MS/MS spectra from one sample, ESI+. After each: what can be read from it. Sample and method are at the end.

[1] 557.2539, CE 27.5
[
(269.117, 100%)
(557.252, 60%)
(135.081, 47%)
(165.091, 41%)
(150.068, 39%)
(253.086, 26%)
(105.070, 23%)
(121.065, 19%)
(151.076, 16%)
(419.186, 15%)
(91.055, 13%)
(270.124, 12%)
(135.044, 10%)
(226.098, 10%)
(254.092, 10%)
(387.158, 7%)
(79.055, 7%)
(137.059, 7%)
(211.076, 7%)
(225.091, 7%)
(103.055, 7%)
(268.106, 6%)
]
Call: Candidate ion formulas, none certain: C34H37O7+ (score 0.89, explains 93%). If right, neutral C34H36O7, [M+H]+. Under C34H37O7+: main product ions: 419.186 C26H27O5+, 387.158 C25H23O4+, 269.117 C17H17O3+, 253.086 C16H13O3+, 225.091 C15H13O2+, 211.076 C14H11O2+, 165.091 C10H13O2+, 151.076 C9H11O2+, 137.059 C8H9O2+, 135.081 C9H11O+, 135.044 C8H7O2+, 121.065 C8H9O+, 105.070 C8H9+, 103.055 C8H7+, 91.055 C7H7+, 79.055 C6H7+.

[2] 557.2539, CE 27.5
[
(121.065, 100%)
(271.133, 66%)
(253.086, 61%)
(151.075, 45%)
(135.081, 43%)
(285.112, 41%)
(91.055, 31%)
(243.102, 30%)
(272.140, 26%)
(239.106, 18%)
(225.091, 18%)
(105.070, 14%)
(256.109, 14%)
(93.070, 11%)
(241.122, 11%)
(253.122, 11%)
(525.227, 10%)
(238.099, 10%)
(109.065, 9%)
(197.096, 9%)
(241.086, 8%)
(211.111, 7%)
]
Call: Ion C34H37O7+, likely [M+H]+ of C34H36O7; structure open. (p = 0.75).
Structure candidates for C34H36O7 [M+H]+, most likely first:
  0.38 3,3,5,5-tetrakis[(3-methoxyphenyl)methyl]-1,2,4-trioxolane, COc1cccc(CC2(Cc3cccc(OC)c3)OOC(Cc3cccc(OC)c3)(Cc3cccc(OC)c3)O2)c1
  0.06 COc1ccc(CCC(=O)c2c(O)cc(O)c(C(c3ccc(O)cc3)C(C)C(C)Cc3ccc(O)cc3)c2O)cc1
  0.03 COc1ccc(C(CCc2ccc(OC)cc2OC)c2cc(CCC(=O)c3ccc(O)cc3)c(OC)cc2O)cc1 (in silico)
  0.53 none of these
Peak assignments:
  91.055 C7H7+
  93.070 C7H9+
  105.070 C8H9+
  109.065 C7H9O+
  121.065 C8H9O+
  135.081 C9H11O+
  151.075 C9H11O2+
  197.096 C14H13O+
  211.111 C15H15O+
  225.091 C15H13O2+
  239.106 C16H15O2+
  241.086 C15H13O3+
  241.122 C16H17O2+
  243.102 C15H15O3+
  253.086 C16H13O3+
  253.122 C17H17O2+
  256.109 C16H16O3+•
  271.133 C17H19O3+
  272.140 C17H20O3+•
  285.112 C17H17O4+
  525.227 C33H33O6+ loss of CH4O

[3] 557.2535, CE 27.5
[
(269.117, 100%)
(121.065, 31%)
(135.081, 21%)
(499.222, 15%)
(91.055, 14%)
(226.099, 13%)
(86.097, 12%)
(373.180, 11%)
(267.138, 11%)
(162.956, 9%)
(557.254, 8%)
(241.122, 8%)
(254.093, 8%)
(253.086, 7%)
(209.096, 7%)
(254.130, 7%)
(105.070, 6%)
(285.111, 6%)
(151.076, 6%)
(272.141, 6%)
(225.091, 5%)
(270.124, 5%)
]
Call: Candidate ion formulas, none certain: C26H41N2O9S+ (score 0.10, explains 85%). Low-mass fragments fit 151.076 C9H11O2+, 135.081 C9H11O+, 121.065 C8H9O+, 105.070 C8H9+.

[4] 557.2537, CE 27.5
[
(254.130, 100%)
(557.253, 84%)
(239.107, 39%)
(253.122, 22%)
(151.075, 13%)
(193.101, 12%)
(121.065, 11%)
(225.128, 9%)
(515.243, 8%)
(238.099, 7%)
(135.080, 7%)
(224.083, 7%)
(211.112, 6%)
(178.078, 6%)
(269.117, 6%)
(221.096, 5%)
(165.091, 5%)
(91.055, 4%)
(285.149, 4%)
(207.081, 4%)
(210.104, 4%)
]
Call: Candidate ion formulas, none certain: C34H37O7+ (score 0.77, explains 100%). If right, neutral C34H36O7, [M+H]+. Under C34H37O7+: assigned ions: 515.243 C32H35O6+, 285.149 C18H21O3+, 269.117 C17H17O3+, 253.122 C17H17O2+, 239.107 C16H15O2+, 225.128 C16H17O+, 221.096 C16H13O+, 211.112 C15H15O+, 207.081 C15H11O+, 193.101 C15H13+, 165.091 C10H13O2+, 151.075 C9H11O2+, 135.080 C9H11O+, 121.065 C8H9O+, 91.055 C7H7+.

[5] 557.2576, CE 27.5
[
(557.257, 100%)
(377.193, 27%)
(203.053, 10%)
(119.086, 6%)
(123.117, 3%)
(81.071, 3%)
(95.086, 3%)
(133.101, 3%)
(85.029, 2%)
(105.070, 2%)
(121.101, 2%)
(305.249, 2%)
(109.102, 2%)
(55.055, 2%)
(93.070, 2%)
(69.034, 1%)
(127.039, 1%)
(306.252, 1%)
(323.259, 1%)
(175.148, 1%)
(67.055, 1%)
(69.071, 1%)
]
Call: Candidate ion formulas, none certain: C25H42NaO12+ (score 0.23, explains 80%). Mass differences fit C6H12O6 to 377.193. Low-mass fragments fit 133.101 C10H13+, 127.039 C6H7O3+, 123.117 C9H15+, 121.101 C9H13+, 119.086 C9H11+, 109.102 C8H13+, 105.070 C8H9+, 95.086 C7H11+, 93.070 C7H9+.

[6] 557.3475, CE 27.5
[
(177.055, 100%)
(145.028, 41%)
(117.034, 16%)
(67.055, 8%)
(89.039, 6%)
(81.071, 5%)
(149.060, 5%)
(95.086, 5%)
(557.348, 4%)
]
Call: Ion formula probably C33H49O7+. (p = 0.81).
Peak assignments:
  67.055 C5H7+
  81.071 C6H9+
  89.039 C7H5+
  95.086 C7H11+
  117.034 C8H5O+
  145.028 C9H5O2+
  149.060 C9H9O2+
  177.055 C10H9O3+
  557.348 precursor

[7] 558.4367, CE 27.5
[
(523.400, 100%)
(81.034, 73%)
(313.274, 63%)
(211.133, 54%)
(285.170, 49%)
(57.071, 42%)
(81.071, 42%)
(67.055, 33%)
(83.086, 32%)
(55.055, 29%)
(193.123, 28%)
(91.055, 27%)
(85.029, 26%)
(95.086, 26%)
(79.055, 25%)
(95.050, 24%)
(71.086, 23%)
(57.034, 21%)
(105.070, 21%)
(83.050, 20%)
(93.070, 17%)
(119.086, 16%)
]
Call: Ion formula probably C31H60NO7+.
Peak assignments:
  55.055 C4H7+
  57.034 C3H5O+
  57.071 C4H9+
  67.055 C5H7+
  71.086 C5H11+
  79.055 C6H7+
  81.034 C5H5O+
  81.071 C6H9+
  83.050 C5H7O+
  83.086 C6H11+
  85.029 C4H5O2+
  91.055 C7H7+
  93.070 C7H9+
  95.050 C6H7O+
  95.086 C7H11+
  105.070 C8H9+
  119.086 C9H11+
  193.123 C12H17O2+
  211.133 C12H19O3+
  285.170 C15H25O5+
  313.274 C19H37O3+
  523.400 C31H55O6+ loss of H2O + NH3

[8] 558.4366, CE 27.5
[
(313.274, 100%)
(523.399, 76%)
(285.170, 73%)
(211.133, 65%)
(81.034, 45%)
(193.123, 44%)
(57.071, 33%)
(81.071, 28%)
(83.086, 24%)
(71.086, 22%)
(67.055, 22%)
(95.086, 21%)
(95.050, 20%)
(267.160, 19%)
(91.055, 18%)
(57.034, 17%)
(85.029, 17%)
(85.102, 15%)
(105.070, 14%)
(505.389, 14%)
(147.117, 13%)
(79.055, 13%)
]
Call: Ion formula probably C31H60NO7+.
Peak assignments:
  57.034 C3H5O+
  57.071 C4H9+
  67.055 C5H7+
  71.086 C5H11+
  79.055 C6H7+
  81.034 C5H5O+
  81.071 C6H9+
  83.086 C6H11+
  85.029 C4H5O2+
  85.102 C6H13+
  91.055 C7H7+
  95.050 C6H7O+
  95.086 C7H11+
  105.070 C8H9+
  147.117 C11H15+
  193.123 C12H17O2+
  211.133 C12H19O3+
  267.160 C15H23O4+
  285.170 C15H25O5+
  313.274 C19H37O3+
  505.389 C31H53O5+ loss of 2 H2O + NH3
  523.399 C31H55O6+ loss of H2O + NH3

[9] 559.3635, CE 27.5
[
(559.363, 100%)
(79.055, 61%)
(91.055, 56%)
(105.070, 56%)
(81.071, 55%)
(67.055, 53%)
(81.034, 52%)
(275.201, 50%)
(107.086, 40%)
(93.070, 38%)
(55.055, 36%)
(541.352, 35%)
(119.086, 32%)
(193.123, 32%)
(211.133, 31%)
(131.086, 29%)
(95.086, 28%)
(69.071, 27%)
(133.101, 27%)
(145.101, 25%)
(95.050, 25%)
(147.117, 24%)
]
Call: Ion formula probably C33H51O7+. (p = 0.81).
Peak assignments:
  55.055 C4H7+
  67.055 C5H7+
  69.071 C5H9+
  79.055 C6H7+
  81.034 C5H5O+
  81.071 C6H9+
  91.055 C7H7+
  93.070 C7H9+
  95.050 C6H7O+
  95.086 C7H11+
  105.070 C8H9+
  107.086 C8H11+
  119.086 C9H11+
  131.086 C10H11+
  133.101 C10H13+
  145.101 C11H13+
  147.117 C11H15+
  193.123 C12H17O2+
  211.133 C12H19O3+
  275.201 C18H27O2+
  541.352 C33H49O6+ loss of H2O
  559.363 precursor

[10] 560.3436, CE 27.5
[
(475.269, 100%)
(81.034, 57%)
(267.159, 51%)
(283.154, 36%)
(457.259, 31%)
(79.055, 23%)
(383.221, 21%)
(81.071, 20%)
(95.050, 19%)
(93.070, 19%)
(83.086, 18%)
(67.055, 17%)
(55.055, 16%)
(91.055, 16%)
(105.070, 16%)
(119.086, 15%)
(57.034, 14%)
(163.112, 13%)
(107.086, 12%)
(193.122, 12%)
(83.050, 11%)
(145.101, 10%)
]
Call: Ion C28H50NO10+, likely [M+NH4]+ of C28H46O10; structure open. (p = 0.87).
Peak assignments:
  55.055 C4H7+
  57.034 C3H5O+
  67.055 C5H7+
  79.055 C6H7+
  81.034 C5H5O+
  81.071 C6H9+
  83.050 C5H7O+
  83.086 C6H11+
  91.055 C7H7+
  93.070 C7H9+
  95.050 C6H7O+
  105.070 C8H9+
  107.086 C8H11+
  119.086 C9H11+
  145.101 C11H13+
  163.112 C11H15O+
  193.122 C12H17O2+
  267.159 C15H23O4+
  283.154 C15H23O5+
  457.259 C27H37O6+
  475.269 C27H39O7+ loss of CH11NO3

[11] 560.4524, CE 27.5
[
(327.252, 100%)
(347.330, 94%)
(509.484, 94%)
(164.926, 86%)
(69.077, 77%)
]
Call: Ion formula probably C31H62NO7+. Much of the strong signal is not assigned to this ion.

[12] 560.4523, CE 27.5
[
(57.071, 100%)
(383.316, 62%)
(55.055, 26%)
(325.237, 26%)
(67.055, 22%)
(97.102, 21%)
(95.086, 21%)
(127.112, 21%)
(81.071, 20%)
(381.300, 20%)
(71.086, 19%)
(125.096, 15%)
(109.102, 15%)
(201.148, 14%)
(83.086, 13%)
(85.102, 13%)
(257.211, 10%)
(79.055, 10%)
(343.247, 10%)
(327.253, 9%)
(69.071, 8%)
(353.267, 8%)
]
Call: Ion formula probably C31H62NO7+.
Peak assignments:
  55.055 C4H7+
  57.071 C4H9+
  67.055 C5H7+
  69.071 C5H9+
  71.086 C5H11+
  79.055 C6H7+
  81.071 C6H9+
  83.086 C6H11+
  85.102 C6H13+
  95.086 C7H11+
  97.102 C7H13+
  109.102 C8H13+
  125.096 C8H13O+
  127.112 C8H15O+
  201.148 C11H21O3+
  257.211 C15H29O3+
  327.253 C19H35O4+
  343.247 C19H35O5+
  383.316 C23H43O4+

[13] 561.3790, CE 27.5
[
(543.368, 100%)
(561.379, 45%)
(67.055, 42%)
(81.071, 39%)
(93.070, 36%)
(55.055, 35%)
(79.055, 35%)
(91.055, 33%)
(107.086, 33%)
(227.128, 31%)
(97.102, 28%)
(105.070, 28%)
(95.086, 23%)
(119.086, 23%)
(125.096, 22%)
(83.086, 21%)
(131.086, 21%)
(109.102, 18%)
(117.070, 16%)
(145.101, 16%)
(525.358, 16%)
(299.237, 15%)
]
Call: Ion C33H53O7+, likely [M+H]+ of C33H52O7; structure open. (p = 0.75).
Peak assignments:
  55.055 C4H7+
  67.055 C5H7+
  79.055 C6H7+
  81.071 C6H9+
  83.086 C6H11+
  91.055 C7H7+
  93.070 C7H9+
  95.086 C7H11+
  97.102 C7H13+
  105.070 C8H9+
  107.086 C8H11+
  109.102 C8H13+
  117.070 C9H9+
  119.086 C9H11+
  125.096 C8H13O+
  131.086 C10H11+
  145.101 C11H13+
  227.128 C12H19O4+
  299.237 C21H31O+
  525.358 C33H49O5+ loss of 2 H2O
  543.368 C33H51O6+ loss of H2O
  561.379 precursor

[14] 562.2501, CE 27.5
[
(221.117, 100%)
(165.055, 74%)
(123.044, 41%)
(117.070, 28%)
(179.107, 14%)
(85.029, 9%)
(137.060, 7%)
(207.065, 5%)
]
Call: Ion formula probably C25H40NO13+. (p = 0.60).
Peak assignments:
  85.029 C4H5O2+
  117.070 C9H9+
  123.044 C7H7O2+
  137.060 C8H9O2+
  165.055 C9H9O3+
  179.107 C11H15O2+
  207.065 C11H11O4+
  221.117 C13H17O3+

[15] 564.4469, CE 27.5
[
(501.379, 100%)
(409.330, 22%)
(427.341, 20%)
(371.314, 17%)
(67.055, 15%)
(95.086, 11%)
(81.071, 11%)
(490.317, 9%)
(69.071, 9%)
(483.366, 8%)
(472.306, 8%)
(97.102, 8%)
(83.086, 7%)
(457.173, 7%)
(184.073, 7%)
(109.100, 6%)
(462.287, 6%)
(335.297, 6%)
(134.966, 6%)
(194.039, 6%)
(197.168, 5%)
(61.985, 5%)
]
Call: Low-mass fragments fit 95.086 C7H11+, 67.055 C5H7+.

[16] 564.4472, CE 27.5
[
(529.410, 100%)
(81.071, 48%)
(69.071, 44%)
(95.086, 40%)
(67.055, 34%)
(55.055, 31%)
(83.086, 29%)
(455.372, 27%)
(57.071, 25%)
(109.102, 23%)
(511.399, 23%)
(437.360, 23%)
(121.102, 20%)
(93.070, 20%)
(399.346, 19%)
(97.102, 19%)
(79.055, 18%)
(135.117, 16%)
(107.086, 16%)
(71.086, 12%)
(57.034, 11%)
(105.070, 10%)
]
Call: [M+NH4]+ of C30H58O8; a weak lead is bis(2,3-dihydroxypropyl) tetracosanedioate, O=C(CCCCCCCCCCCCCCCCCCCCCCC(=O)OCC(O)CO)OCC(O)CO or something close to it. (p = 0.50).
Structure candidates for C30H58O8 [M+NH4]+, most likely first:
  0.13 bis(2,3-dihydroxypropyl) tetracosanedioate, O=C(CCCCCCCCCCCCCCCCCCCCCCC(=O)OCC(O)CO)OCC(O)CO
  0.04 CC(=CCC(=O)OCC(O)COCC(O)COCC(O)CO)CCCC(C)CCCC(C)CCCC(C)C
  0.83 none of these
Peak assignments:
  55.055 C4H7+
  57.034 C3H5O+
  57.071 C4H9+
  67.055 C5H7+
  69.071 C5H9+
  71.086 C5H11+
  79.055 C6H7+
  81.071 C6H9+
  83.086 C6H11+
  93.070 C7H9+
  95.086 C7H11+
  97.102 C7H13+
  105.070 C8H9+
  107.086 C8H11+
  109.102 C8H13+
  121.102 C9H13+
  135.117 C10H15+
  399.346 C24H47O4+
  455.372 C27H51O5+
  511.399 C30H55O6+ loss of 2 H2O + NH3
  529.410 C30H57O7+ loss of H2O + NH3

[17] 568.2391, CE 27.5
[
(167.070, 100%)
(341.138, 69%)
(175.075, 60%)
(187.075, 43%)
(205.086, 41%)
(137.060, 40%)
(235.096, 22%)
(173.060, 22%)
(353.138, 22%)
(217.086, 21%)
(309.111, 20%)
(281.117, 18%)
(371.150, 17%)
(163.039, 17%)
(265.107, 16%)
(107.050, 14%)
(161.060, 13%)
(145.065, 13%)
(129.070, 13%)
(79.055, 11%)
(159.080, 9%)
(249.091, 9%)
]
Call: [M+NH4]+ of C27H34O12; a weak lead is Isoeucommin A, COc1cc(C2OCC3C(c4cc(OC)c(O)c(OC)c4)OCC23)ccc1OC1OC(CO)C(O)C(O)C1O or something close to it. Class: Lignan glycosides. (p = 0.52).
Structure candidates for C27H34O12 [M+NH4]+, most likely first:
  0.16 Eucommin A, COc1cc(C2OCC3C(c4cc(OC)c(OC5OC(CO)C(O)C(O)C5O)c(OC)c4)OCC23)ccc1O
  0.08 Isoeucommin A, COc1cc(C2OCC3C(c4cc(OC)c(O)c(OC)c4)OCC23)ccc1OC1OC(CO)C(O)C(O)C1O
  0.76 none of these
Peak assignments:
  79.055 C6H7+
  107.050 C7H7O+
  129.070 C10H9+
  137.060 C8H9O2+
  145.065 C10H9O+
  159.080 C11H11O+
  161.060 C10H9O2+
  163.039 C9H7O3+
  167.070 C9H11O3+
  173.060 C11H9O2+
  175.075 C11H11O2+
  187.075 C12H11O2+
  205.086 C12H13O3+
  217.086 C13H13O3+
  235.096 C13H15O4+
  249.091 C17H13O2+
  265.107 C14H17O5+
  281.117 C18H17O3+
  309.111 C19H17O4+
  341.138 C20H21O5+
  371.150 C21H23O6+

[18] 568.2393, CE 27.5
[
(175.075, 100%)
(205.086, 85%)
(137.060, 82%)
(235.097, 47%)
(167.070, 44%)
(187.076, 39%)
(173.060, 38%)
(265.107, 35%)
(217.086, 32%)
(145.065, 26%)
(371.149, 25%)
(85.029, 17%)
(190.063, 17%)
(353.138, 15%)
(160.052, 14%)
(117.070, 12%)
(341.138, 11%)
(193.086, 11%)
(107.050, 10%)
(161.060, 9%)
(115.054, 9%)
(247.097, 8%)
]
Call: [M+NH4]+ of C27H34O12; a weak lead is Isoeucommin A, COc1cc(C2OCC3C(c4cc(OC)c(O)c(OC)c4)OCC23)ccc1OC1OC(CO)C(O)C(O)C1O or something close to it. Class: Lignan glycosides. (p = 0.52).
Structure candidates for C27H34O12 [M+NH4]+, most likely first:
  0.26 Isoeucommin A, COc1cc(C2OCC3C(c4cc(OC)c(O)c(OC)c4)OCC23)ccc1OC1OC(CO)C(O)C(O)C1O
  0.11 Eucommin A, COc1cc(C2OCC3C(c4cc(OC)c(OC5OC(CO)C(O)C(O)C5O)c(OC)c4)OCC23)ccc1O
  0.63 none of these
Peak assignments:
  85.029 C4H5O2+
  107.050 C7H7O+
  115.054 C9H7+
  117.070 C9H9+
  137.060 C8H9O2+
  145.065 C10H9O+
  160.052 C10H8O2+•
  161.060 C10H9O2+
  167.070 C9H11O3+
  173.060 C11H9O2+
  175.075 C11H11O2+
  187.076 C12H11O2+
  190.063 C11H10O3+•
  193.086 C11H13O3+
  205.086 C12H13O3+
  217.086 C13H13O3+
  235.097 C13H15O4+
  247.097 C14H15O4+
  265.107 C14H17O5+
  341.138 C20H21O5+
  371.149 C21H23O6+

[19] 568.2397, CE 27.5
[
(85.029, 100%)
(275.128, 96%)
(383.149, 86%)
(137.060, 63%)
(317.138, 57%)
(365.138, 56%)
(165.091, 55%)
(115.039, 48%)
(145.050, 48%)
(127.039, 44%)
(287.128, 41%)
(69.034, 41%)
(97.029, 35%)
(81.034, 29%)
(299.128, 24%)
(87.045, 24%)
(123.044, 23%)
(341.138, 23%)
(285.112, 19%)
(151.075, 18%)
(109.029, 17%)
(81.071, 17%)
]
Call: Ion formula probably C27H38NO12+. (p = 0.74).
Peak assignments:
  69.034 C4H5O+
  81.034 C5H5O+
  81.071 C6H9+
  85.029 C4H5O2+
  87.045 C4H7O2+
  97.029 C5H5O2+
  109.029 C6H5O2+
  115.039 C5H7O3+
  123.044 C7H7O2+
  127.039 C6H7O3+
  137.060 C8H9O2+
  145.050 C6H9O4+
  151.075 C9H11O2+
  165.091 C10H13O2+
  275.128 C16H19O4+
  285.112 C17H17O4+
  287.128 C17H19O4+
  299.128 C18H19O4+
  317.138 C18H21O5+
  341.138 C20H21O5+

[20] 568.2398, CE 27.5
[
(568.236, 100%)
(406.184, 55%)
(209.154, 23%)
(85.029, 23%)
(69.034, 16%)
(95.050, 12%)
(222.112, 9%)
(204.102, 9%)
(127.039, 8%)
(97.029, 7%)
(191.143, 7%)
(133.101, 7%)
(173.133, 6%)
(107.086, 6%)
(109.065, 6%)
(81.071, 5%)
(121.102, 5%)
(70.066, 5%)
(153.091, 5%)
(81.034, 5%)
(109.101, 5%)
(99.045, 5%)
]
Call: Ion formula probably C27H38NO12+. (p = 0.84).
Peak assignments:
  69.034 C4H5O+
  70.066 C4H8N+
  81.034 C5H5O+
  81.071 C6H9+
  85.029 C4H5O2+
  95.050 C6H7O+
  97.029 C5H5O2+
  99.045 C5H7O2+
  107.086 C8H11+
  109.065 C7H9O+
  109.101 C8H13+
  121.102 C9H13+
  127.039 C6H7O3+
  133.101 C10H13+
  153.091 C9H13O2+
  173.133 C13H17+
  191.143 C13H19O+
  204.102 C12H14NO2+
  209.154 C13H21O2+
  222.112 C12H16NO3+
  406.184 C18H30O10+•
  568.236 precursor

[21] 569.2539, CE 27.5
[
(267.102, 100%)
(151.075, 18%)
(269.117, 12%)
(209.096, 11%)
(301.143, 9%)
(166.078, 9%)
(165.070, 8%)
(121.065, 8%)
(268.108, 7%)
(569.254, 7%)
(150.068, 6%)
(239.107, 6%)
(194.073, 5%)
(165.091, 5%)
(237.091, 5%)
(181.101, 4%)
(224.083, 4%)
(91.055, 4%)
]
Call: Candidate ion formulas, none certain: C35H37O7+ (score 0.73, explains 95%). If right, neutral C35H36O7, [M+H]+. Under C35H37O7+: assigned ions: 301.143 C18H21O4+, 269.117 C17H17O3+, 267.102 C17H15O3+, 239.107 C16H15O2+, 237.091 C16H13O2+, 209.096 C15H13O+, 181.101 C14H13+, 165.091 C10H13O2+, 165.070 C13H9+, 151.075 C9H11O2+, 121.065 C8H9O+, 91.055 C7H7+.

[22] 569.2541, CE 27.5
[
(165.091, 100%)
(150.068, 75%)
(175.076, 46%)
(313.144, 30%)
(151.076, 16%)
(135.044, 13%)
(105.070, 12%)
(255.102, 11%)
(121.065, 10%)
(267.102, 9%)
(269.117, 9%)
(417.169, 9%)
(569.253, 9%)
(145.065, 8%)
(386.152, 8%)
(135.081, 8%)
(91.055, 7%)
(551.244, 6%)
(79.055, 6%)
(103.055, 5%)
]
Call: Candidate ion formulas, none certain: C35H37O7+ (score 0.88, explains 97%). If right, neutral C35H36O7, [M+H]+. Under C35H37O7+: assigned ions: 551.244 C35H35O6+, 417.169 C26H25O5+, 313.144 C19H21O4+, 269.117 C17H17O3+, 267.102 C17H15O3+, 255.102 C16H15O3+, 175.076 C11H11O2+, 165.091 C10H13O2+, 151.076 C9H11O2+, 145.065 C10H9O+, 135.081 C9H11O+, 135.044 C8H7O2+, 121.065 C8H9O+, 105.070 C8H9+, 103.055 C8H7+, 91.055 C7H7+, 79.055 C6H7+.

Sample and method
Source given for the study: Stemona japonica
MS platform: Q Exactive
Study: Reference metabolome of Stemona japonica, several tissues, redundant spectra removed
